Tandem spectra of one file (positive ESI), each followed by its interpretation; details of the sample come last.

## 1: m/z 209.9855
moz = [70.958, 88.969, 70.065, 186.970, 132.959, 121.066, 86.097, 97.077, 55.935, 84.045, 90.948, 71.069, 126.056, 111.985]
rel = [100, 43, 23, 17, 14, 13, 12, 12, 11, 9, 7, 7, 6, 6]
Likely inorganic or metal-containing ion. It comes off at 38 s.

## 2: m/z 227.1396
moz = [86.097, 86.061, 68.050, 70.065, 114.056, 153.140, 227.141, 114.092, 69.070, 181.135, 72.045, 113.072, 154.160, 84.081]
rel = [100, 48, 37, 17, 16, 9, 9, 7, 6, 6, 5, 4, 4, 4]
annotation = ["C5H12N+", "C4H8NO+", "C4H6N+", "C4H8N+", "C5H8NO2+", "", "C11H19N2O3+ (precursor)", "C6H12NO+", "C5H9+", "", "C3H6NO+", "C5H9N2O+", "", ""]
[M+H]+ of C11H18N2O3; probably cyclo(L-Leu-L-4-Hyp), CC(C)CC1NC(=O)C2CC(O)CN2C1=O or a near isomer. It comes off at 40 s.
Chance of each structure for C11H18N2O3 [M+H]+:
cyclo(L-Leu-L-4-Hyp), CC(C)CC1NC(=O)C2CC(O)CN2C1=O, p=42%
CC(C)CC1NC(=O)C2C(O)CCN2C1=O, p=26%
CCC(C)C1NC(=O)C2C(O)CCN2C1=O, p=5%
CCC(C)C1NC(=O)C2CCC(O)N2C1=O, p=4%
CC(C)CC1N=C(O)C2CCC(O)N2C1=O, p=3%
other, p=20%

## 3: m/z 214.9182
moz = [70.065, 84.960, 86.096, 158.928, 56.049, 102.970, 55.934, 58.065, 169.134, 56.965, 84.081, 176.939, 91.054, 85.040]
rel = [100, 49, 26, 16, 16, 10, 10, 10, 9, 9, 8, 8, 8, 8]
Likely inorganic or metal-containing ion. This scan alone may not settle the call. It comes off at 43 s.

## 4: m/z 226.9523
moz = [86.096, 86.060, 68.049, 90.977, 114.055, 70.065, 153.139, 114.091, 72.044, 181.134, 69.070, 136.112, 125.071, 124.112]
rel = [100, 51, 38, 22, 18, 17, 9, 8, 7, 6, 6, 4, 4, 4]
Not annotated. It comes off at 45 s.

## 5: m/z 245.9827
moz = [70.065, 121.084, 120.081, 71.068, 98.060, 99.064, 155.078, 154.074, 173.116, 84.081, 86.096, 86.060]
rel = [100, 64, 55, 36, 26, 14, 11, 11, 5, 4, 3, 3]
Likely inorganic or metal-containing ion. This scan alone may not settle the call. It comes off at 50 s.

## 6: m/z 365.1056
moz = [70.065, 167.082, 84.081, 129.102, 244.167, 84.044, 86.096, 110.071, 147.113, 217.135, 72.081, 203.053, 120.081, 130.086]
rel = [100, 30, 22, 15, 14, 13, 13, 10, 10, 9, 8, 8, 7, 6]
Small ions: 167.082 C8H11N2O2+, 147.113 C6H15N2O2+, 130.086 C6H12NO2+, 129.102 C6H13N2O+, 120.081 C8H10N+, 110.071 C5H8N3+, 86.096 C5H12N+, 84.081 C5H10N+, 84.044 C4H6NO+, 72.081 C4H10N+, 70.065 C4H8N+. Commonly read as 84.081 (lysine or pipecolate immonium), 70.065 (proline immonium), though other structures fit. It comes off at 50 s.

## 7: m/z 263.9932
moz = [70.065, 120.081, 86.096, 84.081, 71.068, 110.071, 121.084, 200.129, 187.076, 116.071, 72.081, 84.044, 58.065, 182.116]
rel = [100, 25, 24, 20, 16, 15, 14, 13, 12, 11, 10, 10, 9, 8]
Small ions: 84.044 C4H6NO+, 58.065 C3H8N+. It comes off at 50 s.

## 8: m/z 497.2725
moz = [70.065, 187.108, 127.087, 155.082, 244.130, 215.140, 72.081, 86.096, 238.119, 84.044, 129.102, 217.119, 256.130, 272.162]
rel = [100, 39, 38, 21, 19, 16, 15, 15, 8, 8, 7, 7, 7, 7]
annotation = ["C4H8N+", "C8H15N2O3+", "C6H11N2O+", "C7H11N2O2+", "", "C10H19N2O3+", "C4H10N+", "C5H12N+", "C11H16N3O3+", "C4H6NO+", "C6H13N2O+", "C10H13N6+", "", ""]
Tentatively CC(NC(=O)C1CCCN1C(=O)CNC(=O)C(NC(=O)C1CCCN1C(=O)CN)C(C)C)C(=O)O or a related isomer (C22H36N6O7, [M+H]+). It comes off at 50 s.
Chance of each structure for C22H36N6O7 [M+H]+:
CC(NC(=O)C1CCCN1C(=O)CNC(=O)C(NC(=O)C1CCCN1C(=O)CN)C(C)C)C(=O)O, p=38%
other, p=62%

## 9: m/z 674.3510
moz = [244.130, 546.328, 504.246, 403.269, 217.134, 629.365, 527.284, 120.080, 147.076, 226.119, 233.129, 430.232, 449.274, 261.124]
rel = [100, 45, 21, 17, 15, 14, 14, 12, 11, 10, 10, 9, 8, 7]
Small ions: 147.076 C5H11N2O3+, 120.080 C8H10N+. It comes off at 52 s.

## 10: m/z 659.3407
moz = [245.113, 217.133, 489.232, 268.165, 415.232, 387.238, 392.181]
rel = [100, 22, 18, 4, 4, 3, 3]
annotation = ["C10H17N2O5+", "C13H17N2O+", "", "C13H22N3O3+", "", "", ""]
[M+H]+ of C32H46N6O9; probably CC(NC(=O)C(N)C(C)C)C(=O)N1CCCC1C(=O)NC(Cc1ccccc1)C(=O)N1CCCC1C(=O)NC(CCC(=O)O)C(=O)O or a near isomer. Likely class: Carboxylic acids and derivatives. It comes off at 54 s.
Chance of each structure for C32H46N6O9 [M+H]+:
CC(NC(=O)C(N)C(C)C)C(=O)N1CCCC1C(=O)NC(Cc1ccccc1)C(=O)N1CCCC1C(=O)NC(CCC(=O)O)C(=O)O, p=79%
other, p=21%

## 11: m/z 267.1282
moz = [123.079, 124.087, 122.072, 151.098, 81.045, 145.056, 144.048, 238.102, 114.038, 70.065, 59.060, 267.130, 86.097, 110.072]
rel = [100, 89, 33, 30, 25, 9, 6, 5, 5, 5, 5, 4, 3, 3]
annotation = ["C6H9N3+•", "C6H10N3+", "C6H8N3+", "C7H11N4+", "C4H5N2+", "", "C6H10NOS+", "C11H16N3OS+ (CH3N lost)", "C5H8NS+", "C4H8N+", "C2H7N2+", "C12H19N4OS+ (precursor)", "", ""]
Tentative composition C12H19N4OS+. It comes off at 55 s.

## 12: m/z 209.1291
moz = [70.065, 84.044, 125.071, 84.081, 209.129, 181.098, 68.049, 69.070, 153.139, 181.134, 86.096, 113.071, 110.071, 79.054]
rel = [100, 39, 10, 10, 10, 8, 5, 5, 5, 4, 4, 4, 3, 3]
annotation = ["C4H8N+", "C4H6NO+", "C6H9N2O+ (C5H8O lost)", "C5H10N+", "C11H17N2O2+ (precursor)", "C9H13N2O2+ (C2H4 lost)", "C4H6N+", "C5H9+", "C9H17N2+ (C2O2 lost)", "C10H17N2O+ (CO lost)", "", "", "", ""]
Tentative composition C11H17N2O2+. It comes off at 56 s.

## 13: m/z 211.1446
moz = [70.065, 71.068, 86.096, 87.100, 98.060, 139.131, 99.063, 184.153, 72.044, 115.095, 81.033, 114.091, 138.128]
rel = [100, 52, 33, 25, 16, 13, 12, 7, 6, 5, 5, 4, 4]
annotation = ["C4H8N+", "", "C5H12N+", "", "C5H8NO+", "", "", "", "C3H6NO+", "", "C5H5O+", "C6H12NO+ (C5H7NO lost)", ""]
[M+H]+ of C11H18N2O2; probably Cyclo(proline-leucine), CC(C)CC1NC(=O)C2CCCN2C1=O or a near isomer. It comes off at 56 s.
Chance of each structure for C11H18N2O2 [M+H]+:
Cyclo(proline-leucine), CC(C)CC1NC(=O)C2CCCN2C1=O, p=36%
other, p=64%

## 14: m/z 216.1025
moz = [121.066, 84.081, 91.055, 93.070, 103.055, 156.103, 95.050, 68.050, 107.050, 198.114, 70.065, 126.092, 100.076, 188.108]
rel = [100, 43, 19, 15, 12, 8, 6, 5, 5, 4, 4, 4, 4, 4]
annotation = ["C8H9O+ (C5H5NO lost)", "C5H10N+", "C7H7+", "C7H9+", "C8H7+", "", "C6H7O+", "C4H6N+", "C7H7O+", "", "C4H8N+", "", "", ""]
Likely formula C13H13NO2 ([M+H]+, ion C13H14NO2+). It comes off at 59 s.
Chance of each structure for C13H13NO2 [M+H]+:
O=Cc1cccn1CCc1ccc(O)cc1 (in silico), p=18%
3-phenyl-2-pyrrolylpropanoic acid, O=C(O)C(Cc1ccccc1)n1cccc1, p=3%
other, p=79%

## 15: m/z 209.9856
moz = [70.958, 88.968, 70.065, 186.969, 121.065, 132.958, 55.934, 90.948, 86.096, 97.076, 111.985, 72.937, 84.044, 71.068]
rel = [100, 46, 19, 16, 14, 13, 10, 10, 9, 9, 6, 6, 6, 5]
Likely inorganic or metal-containing ion. It comes off at 60 s.

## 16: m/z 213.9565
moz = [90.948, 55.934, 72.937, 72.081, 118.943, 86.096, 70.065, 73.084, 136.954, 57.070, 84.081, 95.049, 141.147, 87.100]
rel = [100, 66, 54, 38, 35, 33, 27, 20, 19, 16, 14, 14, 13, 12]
Likely iron adduct ion: FeC6H6O5+. It comes off at 66 s.

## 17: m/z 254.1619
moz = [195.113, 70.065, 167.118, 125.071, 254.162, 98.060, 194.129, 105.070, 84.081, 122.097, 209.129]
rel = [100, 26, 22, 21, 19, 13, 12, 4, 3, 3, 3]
annotation = ["C10H15N2O2+ (CH5N3 lost)", "C4H8N+", "C9H15N2O+ (C2H5N3O lost)", "C6H9N2O+", "C11H20N5O2+ (precursor)", "C5H8NO+", "C10H16N3O+ (CH4N2O lost)", "", "", "", ""]
Tentatively Verpacamide A, NC(N)=NCCCC1NC(=O)C2CCCN2C1=O or a related isomer (C11H19N5O2, [M+H]+). It comes off at 79 s.
Chance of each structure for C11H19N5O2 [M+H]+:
Verpacamide A, NC(N)=NCCCC1NC(=O)C2CCCN2C1=O, p=58%
other, p=42%

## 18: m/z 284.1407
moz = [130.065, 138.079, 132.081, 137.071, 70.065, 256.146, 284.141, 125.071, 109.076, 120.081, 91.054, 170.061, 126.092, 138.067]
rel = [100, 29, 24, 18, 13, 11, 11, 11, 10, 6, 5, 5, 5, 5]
annotation = ["C9H8N+", "C7H10N2O+•", "C9H10N+", "C7H9N2O+", "C4H8N+", "", "C16H18N3O2+ (precursor)", "C6H9N2O+", "C6H9N2+", "C8H10N+", "C7H7+", "C11H8NO+", "C7H12NO+", ""]
Tentatively cyclo(L-Trp-L-Pro), O=C1NC(Cc2c[nH]c3ccccc23)C(=O)N2CCCC12 or a related isomer (C16H17N3O2, [M+H]+). It comes off at 81 s.
Chance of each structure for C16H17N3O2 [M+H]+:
cyclo(L-Trp-L-Pro), O=C1NC(Cc2c[nH]c3ccccc23)C(=O)N2CCCC12, p=56%
other, p=44%

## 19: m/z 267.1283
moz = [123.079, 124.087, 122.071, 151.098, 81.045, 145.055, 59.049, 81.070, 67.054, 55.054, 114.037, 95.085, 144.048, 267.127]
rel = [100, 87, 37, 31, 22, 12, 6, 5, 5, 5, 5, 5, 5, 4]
annotation = ["C6H9N3+•", "C6H10N3+", "C6H8N3+", "C7H11N4+", "C4H5N2+", "", "C3H7O+", "C6H9+", "C5H7+", "C4H7+", "C5H8NS+", "C7H11+", "C6H10NOS+", "C12H19N4OS+ (precursor)"]
Tentative composition C12H19N4OS+. It comes off at 85 s.

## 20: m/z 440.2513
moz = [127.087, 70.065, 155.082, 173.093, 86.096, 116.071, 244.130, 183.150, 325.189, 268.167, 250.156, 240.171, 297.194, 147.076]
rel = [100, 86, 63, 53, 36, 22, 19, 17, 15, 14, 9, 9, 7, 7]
annotation = ["C6H11N2O+", "C4H8N+", "C7H11N2O2+", "C7H13N2O3+", "C5H12N+", "C5H10NO2+", "", "C10H19N2O+", "", "C15H24O4+•", "", "C12H22N3O2+", "", "C5H11N2O3+"]
Tentatively CC(C)CC(NC(=O)C1CCCN1C(=O)CN)C(=O)NCC(=O)N1CCCC1C(=O)O or a related isomer (C20H33N5O6, [M+H]+). It comes off at 176 s.
Chance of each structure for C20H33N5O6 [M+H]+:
CC(C)CC(NC(=O)C1CCCN1C(=O)CN)C(=O)NCC(=O)N1CCCC1C(=O)O, p=33%
CCC(C)C(NC(=O)C1CCCN1C(=O)CN)C(=O)NCC(=O)N1CCCC1C(=O)O, p=14%
other, p=53%

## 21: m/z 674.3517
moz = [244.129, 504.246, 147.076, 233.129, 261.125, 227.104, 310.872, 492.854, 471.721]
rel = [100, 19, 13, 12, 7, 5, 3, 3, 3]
annotation = ["C10H18N3O4+", "C24H34N5O7+", "C5H11N2O3+", "C13H17N2O2+", "", "C11H11N6+", "", "", ""]
Tentatively CC(N)C(=O)NC(C(=O)N1CCCC1C(=O)NC(Cc1ccc(O)cc1)C(=O)N1CCCC1C(=O)NC(CCC(N)=O)C(=O)O)C(C)C or a related isomer (C32H47N7O9, [M+H]+). It comes off at 178 s.
Chance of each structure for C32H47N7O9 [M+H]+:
CC(N)C(=O)NC(C(=O)N1CCCC1C(=O)NC(Cc1ccc(O)cc1)C(=O)N1CCCC1C(=O)NC(CCC(N)=O)C(=O)O)C(C)C, p=51%
other, p=49%

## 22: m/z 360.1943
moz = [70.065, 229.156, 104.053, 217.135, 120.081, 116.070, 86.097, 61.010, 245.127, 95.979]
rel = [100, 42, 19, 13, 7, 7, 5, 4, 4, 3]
annotation = ["C4H8N+", "C11H21N2O3+", "C4H10NS+", "", "C8H10N+", "C5H10NO2+", "C5H12N+", "C2H5S+", "", ""]
Likely formula C16H29N3O4S ([M+H]+, ion C16H30N3O4S+). It comes off at 214 s.
Chance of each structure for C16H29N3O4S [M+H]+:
Met-Pro-Leu, CSCCC(N)C(=O)N1CCCC1C(=O)NC(CC(C)C)C(=O)O, p=20%
Met-Pro-Ile, CCC(C)C(NC(=O)C1CCCN1C(=O)C(N)CCSC)C(=O)O, p=17%
other, p=63%

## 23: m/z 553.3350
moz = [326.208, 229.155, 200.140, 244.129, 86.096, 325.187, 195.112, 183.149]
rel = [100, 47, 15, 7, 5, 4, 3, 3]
annotation = ["C16H28N3O4+", "C11H21N2O3+", "C9H18N3O2+", "C10H18N3O4+", "C5H12N+", "", "", ""]
Likely formula C26H44N6O7 ([M+H]+, ion C26H45N6O7+). Likely class: Polypeptides. It comes off at 217 s.
Chance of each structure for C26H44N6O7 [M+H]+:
CCC(C)C(NC(=O)C(N)CC(N)=O)C(=O)N1CCCC1C(=O)N1CCCC1C(=O)NC(CC(C)C)C(=O)O, p=30%
other, p=70%

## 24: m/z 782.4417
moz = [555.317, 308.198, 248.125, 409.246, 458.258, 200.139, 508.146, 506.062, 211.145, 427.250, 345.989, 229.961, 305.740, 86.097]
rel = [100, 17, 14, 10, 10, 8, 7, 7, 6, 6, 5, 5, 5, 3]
annotation = ["", "C18H28O4+•", "", "", "", "C9H18N3O2+", "", "", "", "", "", "", "", ""]
Tentatively CCC(C)C(NC(=O)C(N)CC(N)=O)C(=O)N1CCCC1C(=O)N1CCCC1C(=O)NC(CC(C)C)C(=O)NC(C(=O)NC(CCC(N)=O)C(=O)O)C(C)O or a related isomer (C35H59N9O11, [M+H]+). It comes off at 222 s.
Chance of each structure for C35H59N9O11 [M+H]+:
CCC(C)C(NC(=O)C(N)CC(N)=O)C(=O)N1CCCC1C(=O)N1CCCC1C(=O)NC(CC(C)C)C(=O)NC(C(=O)NC(CCC(N)=O)C(=O)O)C(C)O, p=10%
other, p=90%

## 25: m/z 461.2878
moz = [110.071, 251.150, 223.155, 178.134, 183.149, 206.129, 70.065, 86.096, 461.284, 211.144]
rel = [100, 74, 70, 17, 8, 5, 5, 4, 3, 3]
Small ions: 110.071 C5H8N3+. Commonly read as 110.071 (histidine immonium), though other structures fit. Formula candidates: C23H37N6O4+ (score 0.32, explains 100%). It comes off at 234 s.

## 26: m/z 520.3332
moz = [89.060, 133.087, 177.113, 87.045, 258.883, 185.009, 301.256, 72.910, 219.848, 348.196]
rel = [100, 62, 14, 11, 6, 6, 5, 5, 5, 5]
annotation = ["C4H9O2+ (piece *CCOCCO)", "", "", "C4H7O2+", "", "C7H5O6+", "", "", "", ""]
Likely undecaethylene glycol, OCCOCCOCCOCCOCCOCCOCCOCCOCCOCCOCCO (C22H46O12, [M+NH4]+). This scan alone may not settle the call. It comes off at 237 s.
Chance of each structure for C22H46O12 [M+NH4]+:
undecaethylene glycol, OCCOCCOCCOCCOCCOCCOCCOCCOCCOCCOCCO, p=74%
other, p=26%

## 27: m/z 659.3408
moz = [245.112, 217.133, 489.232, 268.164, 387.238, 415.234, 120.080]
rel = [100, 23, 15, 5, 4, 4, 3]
annotation = ["C10H17N2O5+", "C13H17N2O+", "", "", "C20H35O7+", "", ""]
[M+H]+ of C32H46N6O9; probably CC(NC(=O)C(N)C(C)C)C(=O)N1CCCC1C(=O)NC(Cc1ccccc1)C(=O)N1CCCC1C(=O)NC(CCC(=O)O)C(=O)O or a near isomer. It comes off at 239 s.
Chance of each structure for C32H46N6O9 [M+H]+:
CC(NC(=O)C(N)C(C)C)C(=O)N1CCCC1C(=O)NC(Cc1ccccc1)C(=O)N1CCCC1C(=O)NC(CCC(=O)O)C(=O)O, p=78%
other, p=22%

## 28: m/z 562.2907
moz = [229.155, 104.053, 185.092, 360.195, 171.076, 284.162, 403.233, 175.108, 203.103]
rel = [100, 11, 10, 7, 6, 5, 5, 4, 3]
annotation = ["C11H21N2O3+", "C4H10NS+", "C8H13N2O3+", "C16H30N3O4S+", "C7H11N2O3+", "", "", "", ""]
Likely formula C24H43N5O8S ([M+H]+, ion C24H44N5O8S+). It comes off at 240 s.

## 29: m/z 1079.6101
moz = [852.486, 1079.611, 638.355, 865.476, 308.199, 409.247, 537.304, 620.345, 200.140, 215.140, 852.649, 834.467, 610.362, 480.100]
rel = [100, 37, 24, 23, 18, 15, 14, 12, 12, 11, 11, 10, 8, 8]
annotation = ["", "C49H83N12O15+ (precursor)", "", "", "", "", "", "", "C9H18N3O2+", "C10H19N2O3+", "", "C34H64N11O13+", "", ""]
Likely formula C49H82N12O15 ([M+H]+, ion C49H83N12O15+). Likely class: Polypeptides. It comes off at 242 s.
Chance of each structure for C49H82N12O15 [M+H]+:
CCC(C)C(NC(=O)C(N)CC(N)=O)C(=O)N1CCCC1C(=O)N1CCCC1C(=O)NC(CC(C)C)C(=O)NC(C(=O)NC(CCC(N)=O)C(=O)NC(C(=O)N1CCCC1C(=O)NC(C(=O)O)C(C)C)C(C)O)C(C)O, p=22%
other, p=78%

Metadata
MS platform: Orbitrap ID-X
Sample metadata: run type: blank; method: Orbitrap ID-X LC-MS/MS
Study: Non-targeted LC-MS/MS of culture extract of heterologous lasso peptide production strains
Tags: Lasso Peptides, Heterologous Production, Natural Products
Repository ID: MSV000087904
